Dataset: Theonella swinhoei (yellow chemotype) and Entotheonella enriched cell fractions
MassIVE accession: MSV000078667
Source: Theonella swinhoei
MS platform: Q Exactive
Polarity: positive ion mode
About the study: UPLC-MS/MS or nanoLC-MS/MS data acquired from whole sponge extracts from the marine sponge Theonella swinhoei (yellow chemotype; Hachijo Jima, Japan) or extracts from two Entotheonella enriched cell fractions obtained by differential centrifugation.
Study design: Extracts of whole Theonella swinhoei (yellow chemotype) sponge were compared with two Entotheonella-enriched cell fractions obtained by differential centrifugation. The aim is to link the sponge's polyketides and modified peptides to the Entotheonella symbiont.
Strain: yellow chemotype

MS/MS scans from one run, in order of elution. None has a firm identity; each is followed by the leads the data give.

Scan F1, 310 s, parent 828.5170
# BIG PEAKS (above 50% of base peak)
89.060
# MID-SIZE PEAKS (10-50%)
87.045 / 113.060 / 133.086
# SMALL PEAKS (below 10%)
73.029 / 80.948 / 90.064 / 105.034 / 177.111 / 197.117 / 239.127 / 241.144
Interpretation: Tentatively OCCOCCOCCOCCOCCOCCOCCOCCOCCOCCOCCOCCOCCOCCOCCOCCOCCOCCO (C36H74O19, [M+NH4]+). Class: Organooxygen compounds.
Assigned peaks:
  73.029 = C3H5O2+
  87.045 = C4H7O2+
  89.060 = C4H9O2+
  105.034 = C7H5O+
  113.060 = C6H9O2+
  177.111 = C8H17O4+
  197.117 = C11H17O3+
  239.127 = C13H19O4+
  241.144 = C13H21O4+
Candidates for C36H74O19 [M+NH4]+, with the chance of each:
  OCCOCCOCCOCCOCCOCCOCCOCCOCCOCCOCCOCCOCCOCCOCCOCCOCCOCCO: 66%
  other: 34%

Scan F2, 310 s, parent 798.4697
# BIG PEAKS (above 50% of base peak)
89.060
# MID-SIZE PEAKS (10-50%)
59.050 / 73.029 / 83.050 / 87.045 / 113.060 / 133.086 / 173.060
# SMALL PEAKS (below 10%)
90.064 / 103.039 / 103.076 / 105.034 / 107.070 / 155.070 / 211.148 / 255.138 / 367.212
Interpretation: Small ions: 89.060 C4H9O2+, 87.045 C4H7O2+, 73.029 C3H5O2+, 59.050 C3H7O+. Commonly read as 89.060 (polyethylene glycol unit), though other structures fit.

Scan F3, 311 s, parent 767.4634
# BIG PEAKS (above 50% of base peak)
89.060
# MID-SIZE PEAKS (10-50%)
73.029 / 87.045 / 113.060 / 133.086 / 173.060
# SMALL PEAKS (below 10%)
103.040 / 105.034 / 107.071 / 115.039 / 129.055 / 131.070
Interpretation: [M+H]+ of C34H70O18; probably HO-PEG17-OH, OCCOCCOCCOCCOCCOCCOCCOCCOCCOCCOCCOCCOCCOCCOCCOCCOCCO or a near isomer.
Assigned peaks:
  73.029 = C3H5O2+
  87.045 = C4H7O2+
  89.060 = C4H9O2+
  103.040 = C4H7O3+
  105.034 = C7H5O+
  107.071 = C4H11O3+
  113.060 = C6H9O2+
  115.039 = C5H7O3+
  129.055 = C6H9O3+
  131.070 = C6H11O3+
Candidates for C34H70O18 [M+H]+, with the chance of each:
  HO-PEG17-OH, OCCOCCOCCOCCOCCOCCOCCOCCOCCOCCOCCOCCOCCOCCOCCOCCOCCO: 38%
  other: 62%

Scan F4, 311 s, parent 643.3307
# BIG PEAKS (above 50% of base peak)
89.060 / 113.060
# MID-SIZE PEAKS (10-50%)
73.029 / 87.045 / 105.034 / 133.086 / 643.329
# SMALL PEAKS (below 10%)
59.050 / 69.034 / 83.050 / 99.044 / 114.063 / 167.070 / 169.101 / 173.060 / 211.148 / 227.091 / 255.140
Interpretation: Ion C27H56KO14+, likely [M+K]+ of C27H56O14; structure open. This ion alone may not settle the call.
Assigned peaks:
  59.050 = C3H7O+
  69.034 = C4H5O+
  73.029 = C3H5O2+
  83.050 = C5H7O+
  87.045 = C4H7O2+
  89.060 = C4H9O2+
  99.044 = C5H7O2+
  105.034 = C7H5O+
  113.060 = C6H9O2+
  167.070 = C9H11O3+
  227.091 = C11H15O5+
  255.140 = C17H19O2+
  643.329 = precursor

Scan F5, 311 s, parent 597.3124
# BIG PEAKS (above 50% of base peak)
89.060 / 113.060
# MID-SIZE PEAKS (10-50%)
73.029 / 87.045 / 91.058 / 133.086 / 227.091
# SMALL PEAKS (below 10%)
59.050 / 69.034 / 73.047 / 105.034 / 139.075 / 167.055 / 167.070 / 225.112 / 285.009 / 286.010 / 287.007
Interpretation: Candidate ion formulas, none certain: C27H49O14+ (score 0.43, explains 86%). Small ions: 89.060 C4H9O2+, 87.045 C4H7O2+, 73.029 C3H5O2+, 59.050 C3H7O+. Commonly read as 89.060 (polyethylene glycol unit), though other structures fit.

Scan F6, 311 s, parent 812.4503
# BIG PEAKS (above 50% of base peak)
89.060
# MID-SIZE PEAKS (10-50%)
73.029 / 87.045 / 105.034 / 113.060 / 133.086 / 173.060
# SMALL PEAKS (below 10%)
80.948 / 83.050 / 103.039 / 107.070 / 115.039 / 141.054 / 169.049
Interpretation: Small ions: 107.070 C4H11O3+, 103.039 C4H7O3+, 89.060 C4H9O2+, 87.045 C4H7O2+, 73.029 C3H5O2+. Commonly read as 89.060 (polyethylene glycol unit), though other structures fit.

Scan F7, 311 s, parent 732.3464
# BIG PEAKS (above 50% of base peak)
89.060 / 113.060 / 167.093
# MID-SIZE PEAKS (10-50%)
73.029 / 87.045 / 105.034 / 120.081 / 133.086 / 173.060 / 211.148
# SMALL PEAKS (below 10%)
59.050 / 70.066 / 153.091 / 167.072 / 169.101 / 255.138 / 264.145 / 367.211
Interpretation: Small ions: 89.060 C4H9O2+, 87.045 C4H7O2+, 73.029 C3H5O2+, 70.066 C4H8N+, 59.050 C3H7O+. Commonly read as 89.060 (polyethylene glycol unit), though other structures fit.

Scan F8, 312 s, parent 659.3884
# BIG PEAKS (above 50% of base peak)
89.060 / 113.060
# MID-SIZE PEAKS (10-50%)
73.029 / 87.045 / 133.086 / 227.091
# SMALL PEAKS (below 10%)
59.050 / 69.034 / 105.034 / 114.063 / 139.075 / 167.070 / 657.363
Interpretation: Tentative composition C30H59O15+. This ion alone may not settle the call.
Assigned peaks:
  59.050 = C3H7O+
  69.034 = C4H5O+
  73.029 = C3H5O2+
  87.045 = C4H7O2+
  89.060 = C4H9O2+
  105.034 = C7H5O+
  113.060 = C6H9O2+
  139.075 = C8H11O2+
  167.070 = C9H11O3+
  227.091 = C11H15O5+

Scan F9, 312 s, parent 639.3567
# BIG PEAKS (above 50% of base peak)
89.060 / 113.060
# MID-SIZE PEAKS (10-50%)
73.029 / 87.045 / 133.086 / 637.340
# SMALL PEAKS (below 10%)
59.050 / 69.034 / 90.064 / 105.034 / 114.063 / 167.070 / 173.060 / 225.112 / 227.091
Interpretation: Candidate ion formulas, none certain: C30H55O14+ (score 0.18, explains 93%). Small ions: 89.060 C4H9O2+, 87.045 C4H7O2+, 73.029 C3H5O2+, 59.050 C3H7O+. Commonly read as 89.060 (polyethylene glycol unit), though other structures fit.

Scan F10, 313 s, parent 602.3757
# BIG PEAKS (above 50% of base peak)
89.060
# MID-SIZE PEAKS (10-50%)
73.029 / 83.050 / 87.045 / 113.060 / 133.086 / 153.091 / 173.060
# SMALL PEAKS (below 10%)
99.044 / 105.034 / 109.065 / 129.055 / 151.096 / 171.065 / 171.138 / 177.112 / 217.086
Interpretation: Tentative composition C27H56NO13+. The call may need more than this one scan.
Assigned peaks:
  73.029 = C3H5O2+
  83.050 = C5H7O+
  87.045 = C4H7O2+
  89.060 = C4H9O2+
  99.044 = C5H7O2+
  105.034 = C7H5O+
  109.065 = C7H9O+
  113.060 = C6H9O2+
  129.055 = C6H9O3+
  151.096 = C6H15O4+
  153.091 = C9H13O2+
  171.065 = C8H11O4+
  171.138 = C10H19O2+
  177.112 = C8H17O4+
  217.086 = C13H13O3+
Candidates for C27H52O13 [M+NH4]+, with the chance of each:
  O=C(O)CCCCCCCC(=O)OCCOCCOCCOCCOCCOCCOCCOCCOCCO (in silico): 7%
  O=C(CCCCCCCC(=O)OCCOCCOCCOCCOCCO)OCCOCCOCCOCCO (in silico): 3%
  other: 90%

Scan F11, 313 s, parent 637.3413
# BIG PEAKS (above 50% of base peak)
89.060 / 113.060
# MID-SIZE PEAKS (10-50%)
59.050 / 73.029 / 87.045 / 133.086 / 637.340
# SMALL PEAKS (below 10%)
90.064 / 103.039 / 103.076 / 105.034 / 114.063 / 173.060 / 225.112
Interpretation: Candidate ion formulas, none certain: C30H53O14+ (score 0.17, explains 93%). Small ions: 89.060 C4H9O2+, 87.045 C4H7O2+, 73.029 C3H5O2+, 59.050 C3H7O+. Commonly read as 89.060 (polyethylene glycol unit), though other structures fit.

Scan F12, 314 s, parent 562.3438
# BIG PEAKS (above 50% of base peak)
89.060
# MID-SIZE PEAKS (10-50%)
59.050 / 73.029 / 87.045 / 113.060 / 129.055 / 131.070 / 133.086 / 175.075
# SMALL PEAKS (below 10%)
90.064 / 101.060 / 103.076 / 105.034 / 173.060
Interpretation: Ion C24H52NO13+, likely [M+NH4]+ of C24H48O13; structure open.
Assigned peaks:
  59.050 = C3H7O+
  73.029 = C3H5O2+
  87.045 = C4H7O2+
  89.060 = C4H9O2+
  101.060 = C5H9O2+
  103.076 = C5H11O2+
  105.034 = C7H5O+
  113.060 = C6H9O2+
  129.055 = C6H9O3+
  131.070 = C6H11O3+
  175.075 = C11H11O2+
Candidates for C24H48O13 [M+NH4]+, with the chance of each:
  COC(=O)CCOCCOCCOCCOCCOCCOCCOCCOCCOCCOCCO: 40%
  O=C(O)CCCOCCOCCOCCOCCOCCOCCOCCOCCOCCOCCO (in silico): 4%
  other: 56%

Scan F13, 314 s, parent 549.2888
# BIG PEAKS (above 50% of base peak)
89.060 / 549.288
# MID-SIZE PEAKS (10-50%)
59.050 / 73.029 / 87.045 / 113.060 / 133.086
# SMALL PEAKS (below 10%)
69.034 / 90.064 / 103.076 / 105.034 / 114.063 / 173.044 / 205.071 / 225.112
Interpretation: Candidate ion formulas, none certain: C26H45O12+ (score 0.19, explains 93%). Small ions: 89.060 C4H9O2+, 87.045 C4H7O2+, 73.029 C3H5O2+, 59.050 C3H7O+. Commonly read as 89.060 (polyethylene glycol unit), though other structures fit.

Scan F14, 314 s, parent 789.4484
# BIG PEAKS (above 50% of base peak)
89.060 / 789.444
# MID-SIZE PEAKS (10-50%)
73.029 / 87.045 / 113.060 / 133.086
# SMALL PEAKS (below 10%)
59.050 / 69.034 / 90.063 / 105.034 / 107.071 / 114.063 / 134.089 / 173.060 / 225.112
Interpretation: Small ions: 89.060 C4H9O2+, 87.045 C4H7O2+, 73.029 C3H5O2+, 59.050 C3H7O+. Commonly read as 89.060 (polyethylene glycol unit), though other structures fit.

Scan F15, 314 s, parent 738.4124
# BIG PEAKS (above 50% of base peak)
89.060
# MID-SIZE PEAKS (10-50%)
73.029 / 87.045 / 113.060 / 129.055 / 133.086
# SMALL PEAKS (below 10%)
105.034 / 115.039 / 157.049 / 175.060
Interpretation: Tentative composition C38H60NO13+. The call may need more than this one scan.
Assigned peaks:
  73.029 = C3H5O2+
  87.045 = C4H7O2+
  89.060 = C4H9O2+
  105.034 = C7H5O+
  113.060 = C6H9O2+
  115.039 = C5H7O3+
  129.055 = C6H9O3+
  157.049 = C7H9O4+
  175.060 = C7H11O5+

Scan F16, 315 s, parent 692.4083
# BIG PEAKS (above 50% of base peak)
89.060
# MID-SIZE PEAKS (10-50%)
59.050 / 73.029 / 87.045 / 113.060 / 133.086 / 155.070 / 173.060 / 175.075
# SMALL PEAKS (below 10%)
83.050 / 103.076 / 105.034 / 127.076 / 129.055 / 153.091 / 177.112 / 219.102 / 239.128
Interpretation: Candidate ion formulas, none certain: C30H62NO16+ (score 0.23, explains 100%). Small ions: 89.060 C4H9O2+, 87.045 C4H7O2+, 73.029 C3H5O2+, 59.050 C3H7O+. Commonly read as 89.060 (polyethylene glycol unit), though other structures fit.

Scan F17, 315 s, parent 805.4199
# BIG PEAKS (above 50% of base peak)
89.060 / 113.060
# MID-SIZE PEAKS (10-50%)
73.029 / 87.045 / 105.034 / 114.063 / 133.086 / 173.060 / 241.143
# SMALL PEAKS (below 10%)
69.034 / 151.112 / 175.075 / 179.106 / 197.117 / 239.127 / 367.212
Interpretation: Tentatively HO-PEG17-OH, OCCOCCOCCOCCOCCOCCOCCOCCOCCOCCOCCOCCOCCOCCOCCOCCOCCO (C34H70O18, [M+K]+). This ion alone may not settle the call.
Assigned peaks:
  69.034 = C4H5O+
  73.029 = C3H5O2+
  87.045 = C4H7O2+
  89.060 = C4H9O2+
  105.034 = C7H5O+
  113.060 = C6H9O2+
  151.112 = C10H15O+
  175.075 = C11H11O2+
  179.106 = C11H15O2+
  197.117 = C11H17O3+
  239.127 = C13H19O4+
  241.143 = C13H21O4+
  367.212 = C20H31O6+

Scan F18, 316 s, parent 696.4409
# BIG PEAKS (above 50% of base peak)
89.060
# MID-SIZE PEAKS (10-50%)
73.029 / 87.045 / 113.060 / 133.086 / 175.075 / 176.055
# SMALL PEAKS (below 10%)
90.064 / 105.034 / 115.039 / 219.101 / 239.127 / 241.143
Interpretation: Tentatively HO-PEG15-OH, OCCOCCOCCOCCOCCOCCOCCOCCOCCOCCOCCOCCOCCOCCOCCO or a related isomer (C30H62O16, [M+NH4]+).
Assigned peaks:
  73.029 = C3H5O2+
  87.045 = C4H7O2+
  89.060 = C4H9O2+
  105.034 = C7H5O+
  113.060 = C6H9O2+
  115.039 = C5H7O3+
  175.075 = C11H11O2+
  176.055 = C6H10NO5+
  219.101 = C13H15O3+
  239.127 = C13H19O4+
  241.143 = C13H21O4+
Candidates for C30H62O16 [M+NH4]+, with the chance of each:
  HO-PEG15-OH, OCCOCCOCCOCCOCCOCCOCCOCCOCCOCCOCCOCCOCCOCCOCCO: 43%
  other: 57%

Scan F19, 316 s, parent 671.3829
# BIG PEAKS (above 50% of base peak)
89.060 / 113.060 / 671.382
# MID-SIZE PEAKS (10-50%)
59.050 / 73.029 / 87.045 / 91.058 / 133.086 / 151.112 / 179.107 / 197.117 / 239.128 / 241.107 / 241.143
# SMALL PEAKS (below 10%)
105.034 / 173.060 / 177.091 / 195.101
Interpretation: Candidate ion formulas, none certain: C31H59O15+ (score 0.27, explains 95%); C38H55O10+ (score 0.09, explains 95%). Small ions: 89.060 C4H9O2+, 87.045 C4H7O2+, 73.029 C3H5O2+, 59.050 C3H7O+. Commonly read as 89.060 (polyethylene glycol unit), though other structures fit.

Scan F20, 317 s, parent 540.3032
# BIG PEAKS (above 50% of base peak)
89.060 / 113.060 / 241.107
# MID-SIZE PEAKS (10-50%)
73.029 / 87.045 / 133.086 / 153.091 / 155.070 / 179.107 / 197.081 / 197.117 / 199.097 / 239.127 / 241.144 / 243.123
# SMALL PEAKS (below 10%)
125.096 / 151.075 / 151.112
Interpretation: Candidate ion formulas, none certain: C24H46NO12+ (score 0.22, explains 100%). Small ions: 89.060 C4H9O2+, 87.045 C4H7O2+, 73.029 C3H5O2+. Commonly read as 89.060 (polyethylene glycol unit), though other structures fit.

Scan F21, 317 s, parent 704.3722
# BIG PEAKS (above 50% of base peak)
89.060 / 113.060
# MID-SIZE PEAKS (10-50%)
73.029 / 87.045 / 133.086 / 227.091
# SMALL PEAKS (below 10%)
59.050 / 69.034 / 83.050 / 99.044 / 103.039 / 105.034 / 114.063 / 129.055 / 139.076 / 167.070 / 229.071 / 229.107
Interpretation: Small ions: 103.039 C4H7O3+, 89.060 C4H9O2+, 87.045 C4H7O2+, 73.029 C3H5O2+. Commonly read as 89.060 (polyethylene glycol unit), though other structures fit.

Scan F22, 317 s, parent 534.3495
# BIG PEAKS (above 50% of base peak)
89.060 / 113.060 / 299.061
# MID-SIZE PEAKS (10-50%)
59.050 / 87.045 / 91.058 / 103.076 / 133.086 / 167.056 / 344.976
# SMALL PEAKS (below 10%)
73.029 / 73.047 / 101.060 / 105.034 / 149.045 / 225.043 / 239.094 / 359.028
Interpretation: Ion C23H52NO12+, likely [M+NH4]+ of C23H48O12; structure open.
Assigned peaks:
  59.050 = C3H7O+
  73.029 = C3H5O2+
  87.045 = C4H7O2+
  89.060 = C4H9O2+
  101.060 = C5H9O2+
  103.076 = C5H11O2+
  105.034 = C7H5O+
  113.060 = C6H9O2+
  149.045 = C5H9O5+
  167.056 = C5H11O6+
Candidates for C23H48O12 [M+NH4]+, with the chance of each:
  COCCOCCOCCOCCOCCOCCOCCOCCOCCOCCOCCO: 47%
  other: 53%

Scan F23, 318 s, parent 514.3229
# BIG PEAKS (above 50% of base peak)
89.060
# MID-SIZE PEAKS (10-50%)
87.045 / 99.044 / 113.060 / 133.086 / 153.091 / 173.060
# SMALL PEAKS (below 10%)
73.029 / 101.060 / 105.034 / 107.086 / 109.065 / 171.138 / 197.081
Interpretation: Tentative composition C23H48NO11+. The call may need more than this one scan.
Assigned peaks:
  73.029 = C3H5O2+
  87.045 = C4H7O2+
  89.060 = C4H9O2+
  99.044 = C5H7O2+
  101.060 = C5H9O2+
  105.034 = C7H5O+
  107.086 = C8H11+
  109.065 = C7H9O+
  113.060 = C6H9O2+
  153.091 = C9H13O2+
  171.138 = C10H19O2+
  197.081 = C10H13O4+

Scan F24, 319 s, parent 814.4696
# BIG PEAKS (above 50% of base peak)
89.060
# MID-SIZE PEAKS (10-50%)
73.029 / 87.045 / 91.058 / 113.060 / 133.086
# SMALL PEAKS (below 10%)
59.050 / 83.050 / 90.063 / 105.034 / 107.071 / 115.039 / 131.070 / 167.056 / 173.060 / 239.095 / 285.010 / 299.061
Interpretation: Small ions: 89.060 C4H9O2+, 87.045 C4H7O2+, 73.029 C3H5O2+. Commonly read as 89.060 (polyethylene glycol unit), though other structures fit.

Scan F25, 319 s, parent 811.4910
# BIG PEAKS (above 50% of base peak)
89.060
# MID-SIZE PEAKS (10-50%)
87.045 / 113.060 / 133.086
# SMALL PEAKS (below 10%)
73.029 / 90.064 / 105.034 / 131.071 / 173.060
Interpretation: Tentative composition C36H75O19+.
Assigned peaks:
  73.029 = C3H5O2+
  87.045 = C4H7O2+
  89.060 = C4H9O2+
  105.034 = C7H5O+
  113.060 = C6H9O2+
  131.071 = C6H11O3+
